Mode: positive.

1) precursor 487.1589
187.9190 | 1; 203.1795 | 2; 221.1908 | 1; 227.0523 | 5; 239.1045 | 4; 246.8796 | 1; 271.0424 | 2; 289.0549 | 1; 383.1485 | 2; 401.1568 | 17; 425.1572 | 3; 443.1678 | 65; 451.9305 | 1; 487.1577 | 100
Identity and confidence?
C23H28NaO10+; most likely C23H28O10 as [M+Na]+. No structure assigned. Retention time: 6.3 min.
Fragment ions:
227.0523: C8H12NaO6+
239.1045: C14H16NaO2+
401.1568: C20H26NaO7+ loss of C3H2O3
425.1572: C22H26NaO7+ loss of CH2O3
443.1678: C22H28NaO8+ loss of CO2
487.1577: precursor

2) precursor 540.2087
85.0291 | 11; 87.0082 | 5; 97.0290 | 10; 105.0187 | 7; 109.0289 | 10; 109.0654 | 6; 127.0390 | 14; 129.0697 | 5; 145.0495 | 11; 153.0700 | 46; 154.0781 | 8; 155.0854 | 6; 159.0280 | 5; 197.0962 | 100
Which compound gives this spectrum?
Best ion formula, uncertain: C25H34NO12+. Another ion of the same compound would help confirm this. Retention time: 6.3 min.
Fragment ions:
85.0291: C4H5O2+
87.0082: C3H3O3+
97.0290: C5H5O2+
105.0187: C3H5O4+
109.0289: C6H5O2+
109.0654: C7H9O+
127.0390: C6H7O3+
129.0697: C10H9+
145.0495: C6H9O4+
153.0700: C12H9+
155.0854: C12H11+
197.0962: C14H13O+

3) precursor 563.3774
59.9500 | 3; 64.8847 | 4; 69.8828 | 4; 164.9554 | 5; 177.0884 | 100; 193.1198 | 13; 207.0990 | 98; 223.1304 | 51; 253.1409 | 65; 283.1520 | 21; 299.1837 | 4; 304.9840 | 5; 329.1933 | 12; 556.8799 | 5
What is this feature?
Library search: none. Tentative formulas, best first: C27H56NaO10+ (76% of fragment height). Retention time: 6.3 min.

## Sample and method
Organism: Coreopsis lanceolata
Instrument: Orbitrap Fusion
Study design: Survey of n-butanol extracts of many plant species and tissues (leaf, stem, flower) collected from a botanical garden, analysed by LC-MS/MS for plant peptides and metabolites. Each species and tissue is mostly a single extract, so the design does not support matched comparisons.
Material: leaf
Setting: botanical garden, adult live plants
Dataset: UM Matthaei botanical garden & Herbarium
Keywords: Plant peptides
Repository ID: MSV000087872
